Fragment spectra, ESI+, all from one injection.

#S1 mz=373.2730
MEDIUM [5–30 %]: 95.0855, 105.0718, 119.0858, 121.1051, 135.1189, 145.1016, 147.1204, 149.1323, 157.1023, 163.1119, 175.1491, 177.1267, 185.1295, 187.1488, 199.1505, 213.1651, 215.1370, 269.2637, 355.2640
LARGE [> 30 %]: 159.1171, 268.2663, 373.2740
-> Ion formula C24H37O3+; adduct and structure open. Observed at 317 s.

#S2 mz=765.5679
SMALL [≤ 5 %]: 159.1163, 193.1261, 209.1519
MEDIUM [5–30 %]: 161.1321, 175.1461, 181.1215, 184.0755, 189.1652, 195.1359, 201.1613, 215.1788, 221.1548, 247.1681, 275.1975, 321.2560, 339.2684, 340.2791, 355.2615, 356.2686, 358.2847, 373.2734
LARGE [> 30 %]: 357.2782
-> Best ion formula, uncertain: C48H77O7+. This spectrum alone may not be enough to confirm it. Confidence 0.55. Observed at 454 s.
Peak formulas, by exact mass: 159.1163 C12H15+ | 161.1321 C12H17+ | 181.1215 C11H17O2+ | 215.1788 C16H23+ | 247.1681 C16H23O2+ | 321.2560 C24H33+ | 339.2684 C24H35O+ | 355.2615 C24H35O2+ | 357.2782 C24H37O2+ | 358.2847 C24H38O2+• | 373.2734 C24H37O3+
Candidates, with the chance of each: CC(CCC(=O)OC1CCC2(C)C(C1)CC(O)C1C2CCC2(C)C(C(C)CCC(=O)O)CCC12)C1CCC2C3C(=O)CC4CC(O)CCC4(C)C3CCC12C as [M+H]+, p=0.12 | CC(CCC(=O)O)C1CCC2C3C(O)CC4CC(OC(=O)CCC(C)C5CCC6C7C(O)CC8CC(O)CCC8(C)C7CC(O)C56C)CCC4(C)C3CCC12C as [M+H-H2O]+, p=0.04 | none of these, p=0.84

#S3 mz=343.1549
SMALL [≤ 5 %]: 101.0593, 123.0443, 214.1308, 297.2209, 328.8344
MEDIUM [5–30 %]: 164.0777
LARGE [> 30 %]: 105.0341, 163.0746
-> [M+H]+ of C20H22O5; best candidate, uncertain: Di(propylene glycol) dibenzoate, CC(COCC(C)OC(=O)c1ccccc1)OC(=O)c1ccccc1. Class: Benzene and substituted derivatives. Confidence 0.60. Observed at 369 s.
Peak formulas, by exact mass: 105.0341 C7H5O+ | 163.0746 C10H11O2+
Candidates for C20H22O5 [M+H]+, with the chance of each: Di(propylene glycol) dibenzoate, CC(COCC(C)OC(=O)c1ccccc1)OC(=O)c1ccccc1, p=0.60 | 2-(2-benzoyloxypropoxy)propyl benzoate, CC(COC(=O)c1ccccc1)OCC(C)OC(=O)c1ccccc1, p=0.11 | 3-(3-benzoyloxypropoxy)propyl benzoate, O=C(OCCCOCCCOC(=O)c1ccccc1)c1ccccc1, p=0.10 | 2-(1-benzoyloxypropan-2-yloxy)propyl benzoate, CC(COC(=O)c1ccccc1)OC(C)COC(=O)c1ccccc1, p=0.09 | none of these, p=0.10

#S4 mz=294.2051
SMALL [≤ 5 %]: 148.0784, 151.0788, 160.0867, 162.0986, 173.1313, 191.0863, 201.1281, 219.1322, 233.9047
MEDIUM [5–30 %]: 135.0840, 137.0616, 138.0616, 165.0542, 166.0580, 175.1096, 179.1078, 193.1173, 203.1086, 222.1209
LARGE [> 30 %]: 161.0963, 221.1169
-> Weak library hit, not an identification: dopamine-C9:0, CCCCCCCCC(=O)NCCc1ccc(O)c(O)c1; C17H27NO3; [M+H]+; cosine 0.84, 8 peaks. Ranked ion formulas (unconfirmed): C17H28NO3+ 0.22. Observed at 364 s.

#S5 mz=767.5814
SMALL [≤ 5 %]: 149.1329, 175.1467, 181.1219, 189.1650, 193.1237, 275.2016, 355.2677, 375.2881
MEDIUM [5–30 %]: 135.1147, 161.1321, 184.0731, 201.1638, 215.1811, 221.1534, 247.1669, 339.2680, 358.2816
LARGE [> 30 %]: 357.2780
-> [M+H]+ of C48H78O7; a weak lead is CC(CCC(=O)OC1CCC2(C)C(CCC3C2CC(O)C2(C)C(C(C)CCC(=O)O)CCC32)C1)C1CCC2C3CCC4CC(O)CCC4(C)C3CC(O)C12C or something close to it. Class: Steroids and steroid derivatives. Confidence 0.52. Observed at 433 s.
Peak formulas, by exact mass: 161.1321 C12H17+ | 181.1219 C11H17O2+ | 201.1638 C15H21+ | 221.1534 C14H21O2+ | 339.2680 C24H35O+ | 357.2780 C24H37O2+
Candidates for C48H78O7 [M+H]+, with the chance of each: CC(CCC(=O)OC1CCC2(C)C(C1)CC(O)C1C2CCC2(C)C(C(C)CCC(=O)O)CCC12)C1CCC2C3C(O)CC4CC(O)CCC4(C)C3CCC12C, p=0.12 | CC(CCC(=O)OC1CCC2(C)C(CCC3C2CC(O)C2(C)C(C(C)CCC(=O)O)CCC32)C1)C1CCC2C3CCC4CC(O)CCC4(C)C3CC(O)C12C, p=0.08 | CC(CCC(=O)O)C1CCC2C3C(O)CC4CC(OC(=O)CCC(C)C5CCC6C7CCC8CC(O)CCC8(C)C7CC(O)C56C)CCC4(C)C3CCC12C, p=0.03 | CC(CCC(=O)OC1CCC2(C)C(C1)CC(O)C1C2CCC2(C)C(C(C)CCC(=O)O)CCC12)C1CCC2C3CC(O)C4CC(O)CCC4(C)C3CCC12C, p=0.03 | CC(CCC(=O)OC1CC2CC(O)CCC2(C)C2CCC3(C)C(C(C)CCC(=O)O)CCC3C12)C1CCC2C3C(O)CC4CC(O)CCC4(C)C3CCC12C, p=0.03 | none of these, p=0.71

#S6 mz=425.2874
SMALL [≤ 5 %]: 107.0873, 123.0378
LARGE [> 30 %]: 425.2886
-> Best ion formula, uncertain: C22H42NaO6+. This ion alone may not settle the call. Observed at 436 s.

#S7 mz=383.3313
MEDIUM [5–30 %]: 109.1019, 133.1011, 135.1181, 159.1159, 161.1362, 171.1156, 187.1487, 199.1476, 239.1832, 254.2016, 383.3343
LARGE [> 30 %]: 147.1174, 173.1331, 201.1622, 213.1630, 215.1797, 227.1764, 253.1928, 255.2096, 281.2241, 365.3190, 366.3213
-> Likely formula C27H46O3 ([M+H-2H2O]+, ion C27H43O+). Confidence 0.78. Observed at 316 s.
Peak formulas, by exact mass: 109.1019 C8H13+ | 133.1011 C10H13+ | 147.1174 C11H15+ | 159.1159 C12H15+ | 173.1331 C13H17+ | 187.1487 C14H19+ | 199.1476 C15H19+ | 213.1630 C16H21+ | 215.1797 C16H23+ | 254.2016 C19H26+• | 255.2096 C19H27+ | 365.3190 C27H41+ (loss of H2O) | 383.3343 precursor
Candidates for C27H46O3 [M+H-2H2O]+, with the chance of each: CC(C)=CCCC(C)C1CCC2C3C(O)CC4CC(O)CCC4(C)C3CC(O)C12C, p=0.11 | none of these, p=0.89

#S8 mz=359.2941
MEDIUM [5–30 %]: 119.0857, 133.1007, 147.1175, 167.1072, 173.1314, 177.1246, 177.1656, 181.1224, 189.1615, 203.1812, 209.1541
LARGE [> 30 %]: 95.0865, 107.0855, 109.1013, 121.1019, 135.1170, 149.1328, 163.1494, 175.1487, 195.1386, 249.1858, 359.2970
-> [M+H-H2O]+ of C24H40O3; best candidate, uncertain: Lithocholic acid, CC(CCC(=O)O)C1CCC2C3CCC4CC(O)CCC4(C)C3CCC12C. Confidence 0.59. Observed at 382 s.
Peak formulas, by exact mass: 107.0855 C8H11+ | 109.1013 C8H13+ | 119.0857 C9H11+ | 121.1019 C9H13+ | 133.1007 C10H13+ | 135.1170 C10H15+ | 147.1175 C11H15+ | 149.1328 C11H17+ | 167.1072 C10H15O2+ | 175.1487 C13H19+ | 181.1224 C11H17O2+ | 195.1386 C12H19O2+ | 209.1541 C13H21O2+ | 249.1858 C16H25O2+ | 359.2970 precursor
Candidates for C24H40O3 [M+H-H2O]+, with the chance of each: Lithocholic acid, CC(CCC(=O)O)C1CCC2C3CCC4CC(O)CCC4(C)C3CCC12C, p=0.59 | CC(CCC(=O)O)C1CCC2C3CCC4CCCC(O)C4(C)C3CCC12C, p=0.04 | 7alpha-Hydroxy-5beta-cholan-24-oic Acid, CC(CCC(=O)O)C1CCC2C3C(O)CC4CCCCC4(C)C3CCC12C, p=0.03 | none of these, p=0.34

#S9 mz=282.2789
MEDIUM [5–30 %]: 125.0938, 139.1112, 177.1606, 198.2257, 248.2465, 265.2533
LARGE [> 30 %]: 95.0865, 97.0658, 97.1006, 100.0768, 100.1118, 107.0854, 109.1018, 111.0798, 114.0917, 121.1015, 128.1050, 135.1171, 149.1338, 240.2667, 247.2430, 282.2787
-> Likely formula C18H35NO ([M+H]+, ion C18H36NO+). Confidence 0.79. Observed at 430 s.
Peak formulas, by exact mass: 97.1006 C7H13+ | 100.1118 C6H14N+ | 107.0854 C8H11+ | 109.1018 C8H13+ | 111.0798 C7H11O+ | 114.0917 C6H12NO+ | 121.1015 C9H13+ | 135.1171 C10H15+ | 139.1112 C9H15O+ | 247.2430 C18H31+ (loss of H2O + NH3) | 265.2533 C18H33O+ (loss of NH3) | 282.2787 precursor

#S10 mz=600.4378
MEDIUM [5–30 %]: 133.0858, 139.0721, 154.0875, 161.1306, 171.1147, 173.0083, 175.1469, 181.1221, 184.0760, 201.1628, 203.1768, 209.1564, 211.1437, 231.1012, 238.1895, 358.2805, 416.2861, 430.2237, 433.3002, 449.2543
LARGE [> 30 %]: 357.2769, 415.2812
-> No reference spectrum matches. No confident formula. Low-mass fragments fit 173.0083 C6H5O6+, 133.0858 C6H13O3+. Observed at 305 s.

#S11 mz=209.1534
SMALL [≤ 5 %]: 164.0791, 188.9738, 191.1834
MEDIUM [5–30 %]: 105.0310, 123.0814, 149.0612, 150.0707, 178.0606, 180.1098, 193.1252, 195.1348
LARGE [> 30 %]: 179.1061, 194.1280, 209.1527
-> Best ion formula, uncertain: C13H21O2+. This spectrum alone may not be enough to confirm it. Observed at 308 s.

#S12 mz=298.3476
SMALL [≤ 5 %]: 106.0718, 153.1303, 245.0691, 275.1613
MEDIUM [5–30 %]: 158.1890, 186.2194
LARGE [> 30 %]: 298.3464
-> Best ion formula, uncertain: C20H44N+. A better scan would help confirm this. Observed at 359 s.

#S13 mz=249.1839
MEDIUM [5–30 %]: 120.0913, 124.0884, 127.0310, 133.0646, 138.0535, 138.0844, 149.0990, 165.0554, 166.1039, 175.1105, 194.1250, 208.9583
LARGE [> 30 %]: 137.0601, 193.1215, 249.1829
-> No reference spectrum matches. Ranked ion formulas (unconfirmed): C16H25O2+ 0.36. Neutral losses: C4H8 to 193.1215. Low-mass fragments fit 137.0601 C8H9O2+. Observed at 361 s.

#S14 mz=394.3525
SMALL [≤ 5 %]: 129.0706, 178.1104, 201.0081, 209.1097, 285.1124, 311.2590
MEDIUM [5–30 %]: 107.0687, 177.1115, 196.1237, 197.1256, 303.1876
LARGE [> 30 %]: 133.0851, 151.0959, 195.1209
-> Best ion formula, uncertain: C21H48NO5+. This ion alone may not settle the call. Confidence 0.89. Observed at 410 s.
Peak formulas, by exact mass: 151.0959 C6H15O4+

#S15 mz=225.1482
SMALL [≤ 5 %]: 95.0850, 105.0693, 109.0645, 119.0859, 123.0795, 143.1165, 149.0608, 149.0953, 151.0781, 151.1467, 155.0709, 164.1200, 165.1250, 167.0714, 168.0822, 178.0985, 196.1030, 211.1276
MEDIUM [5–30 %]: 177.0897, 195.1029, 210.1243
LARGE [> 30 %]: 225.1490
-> Best ion formula, uncertain: C13H21O3+. A better scan would help confirm this. Confidence 0.89. Observed at 284 s.
Peak formulas, by exact mass: 95.0850 C7H11+ | 105.0693 C8H9+ | 109.0645 C7H9O+ | 119.0859 C9H11+ | 123.0795 C8H11O+ | 149.0953 C10H13O+ (loss of C3H8O2) | 155.0709 C8H11O3+ (loss of C5H10) | 210.1243 C12H18O3+• | 225.1490 precursor
Candidates for C13H20O3 [M+H]+, with the chance of each: Methyl jasmonate, CCC=CCC1C(=O)CCC1CC(=O)OC, p=0.16 | none of these, p=0.84

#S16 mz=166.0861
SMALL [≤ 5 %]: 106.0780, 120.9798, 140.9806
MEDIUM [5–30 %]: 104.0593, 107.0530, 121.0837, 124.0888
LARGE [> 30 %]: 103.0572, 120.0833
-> Ion formula C9H12NO2+; adduct and structure open. A better scan would help confirm this. Observed at 31 s.

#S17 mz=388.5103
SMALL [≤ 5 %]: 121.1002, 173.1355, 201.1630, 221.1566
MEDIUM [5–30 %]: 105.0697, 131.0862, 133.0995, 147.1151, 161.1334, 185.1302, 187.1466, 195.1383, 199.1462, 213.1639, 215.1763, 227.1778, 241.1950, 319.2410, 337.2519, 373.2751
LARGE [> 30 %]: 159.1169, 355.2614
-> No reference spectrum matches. No confident formula. Low-mass fragments fit 159.1169 C12H15+, 131.0862 C10H11+, 105.0697 C8H9+. Observed at 310 s.

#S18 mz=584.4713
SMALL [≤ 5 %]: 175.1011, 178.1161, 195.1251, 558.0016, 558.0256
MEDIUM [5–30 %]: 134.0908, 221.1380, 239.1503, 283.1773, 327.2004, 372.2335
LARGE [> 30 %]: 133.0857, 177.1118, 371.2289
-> Best ion formula, uncertain: C30H66NO9+. Confidence 0.66. Observed at 423 s.
Peak formulas, by exact mass: 133.0857 C6H13O3+ | 177.1118 C8H17O4+ | 221.1380 C10H21O5+ | 239.1503 C13H21NO3+• | 283.1773 C15H25NO4+• | 327.2004 C14H31O8+ | 371.2289 C16H35O9+
Candidates for C30H62O9 [M+NH4]+, with the chance of each: CCCCCCCCCCCCCCOCCOCCOCCOCCOCCOCCOCCOCCO, p=0.47 | none of these, p=0.53

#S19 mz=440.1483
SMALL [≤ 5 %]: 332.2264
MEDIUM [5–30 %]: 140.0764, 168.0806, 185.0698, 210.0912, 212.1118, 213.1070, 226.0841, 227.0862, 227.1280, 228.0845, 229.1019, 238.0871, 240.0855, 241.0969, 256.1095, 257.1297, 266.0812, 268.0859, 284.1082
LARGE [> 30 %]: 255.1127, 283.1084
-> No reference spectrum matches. Ranked ion formulas (unconfirmed): C19H26N3O7S+ 0.64. If right, neutral C19H25N3O7S, [M+H]+. Under C19H26N3O7S+: main product ions: 283.1084 C16H15N2O3+, 268.0859 C9H18NO6S+, 255.1127 C15H15N2O2+, 241.0969 C14H13N2O2+, 240.0855 C11H14NO5+, 228.0845 C14H14NS+, 227.1280 C12H19O4+, 213.1070 C6H17N2O6+, 212.1118 C7H18NO6+. Observed at 194 s.

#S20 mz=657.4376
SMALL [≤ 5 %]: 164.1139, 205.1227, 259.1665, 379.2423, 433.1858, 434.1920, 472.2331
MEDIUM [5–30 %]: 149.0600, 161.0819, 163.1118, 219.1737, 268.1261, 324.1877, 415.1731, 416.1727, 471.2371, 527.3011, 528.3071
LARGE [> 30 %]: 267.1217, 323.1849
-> [M+H]+ of C39H60O8; best candidate, uncertain: CC(C)(C)c1cc(CCC(=O)OCC(CO)(CO)COC(=O)CCc2cc(C(C)(C)C)c(O)c(C(C)(C)C)c2)cc(C(C)(C)C)c1O. Confidence 0.65. Observed at 440 s.
Peak formulas, by exact mass: 149.0600 C9H9O2+ | 163.1118 C11H15O+ | 219.1737 C15H23O+ | 267.1217 C14H19O5+ | 323.1849 C18H27O5+ | 415.1731 C23H27O7+ | 433.1858 C23H29O8+ | 471.2371 C27H35O7+ | 527.3011 C31H43O7+
Candidates for C39H60O8 [M+H]+, with the chance of each: CC(C)(C)c1cc(CCC(=O)OCC(CO)(CO)COC(=O)CCc2cc(C(C)(C)C)c(O)c(C(C)(C)C)c2)cc(C(C)(C)C)c1O, p=0.65 | CC(C)(C)c1cc(CCC(=O)OCC(C)(COC(=O)CCc2cc(C(C)(C)C)c(O)c(C(C)(C)C)c2)C(O)O)cc(C(C)(C)C)c1O, p=0.07 | none of these, p=0.28

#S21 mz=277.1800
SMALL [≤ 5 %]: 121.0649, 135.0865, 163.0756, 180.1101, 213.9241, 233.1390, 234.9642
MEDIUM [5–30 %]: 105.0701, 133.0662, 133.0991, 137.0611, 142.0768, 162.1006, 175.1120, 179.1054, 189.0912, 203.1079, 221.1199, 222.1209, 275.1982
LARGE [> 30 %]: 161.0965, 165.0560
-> Best ion formula, uncertain: C17H25O3+. This spectrum alone may not be enough to confirm it. Confidence 0.81. Observed at 364 s.
Peak formulas, by exact mass: 105.0701 C8H9+ | 161.0965 C11H13O+ | 175.1120 C12H15O+ | 189.0912 C12H13O2+ (loss of C5H12O)

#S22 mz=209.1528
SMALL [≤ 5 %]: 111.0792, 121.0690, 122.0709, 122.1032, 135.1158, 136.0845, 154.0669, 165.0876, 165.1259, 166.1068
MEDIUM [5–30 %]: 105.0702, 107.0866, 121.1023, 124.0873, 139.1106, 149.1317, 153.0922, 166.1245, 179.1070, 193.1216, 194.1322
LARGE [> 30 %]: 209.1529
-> Ion formula C13H21O2+; adduct and structure open. A better scan would help confirm this. Observed at 351 s.

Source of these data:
MS platform: maXis
Method: positive ESI, C18, maXis qTOF
Material: hyodeoxycholic acid standard
Run type: standard
Dataset: BileAcid - AnimalExtracts 88 positive
Repository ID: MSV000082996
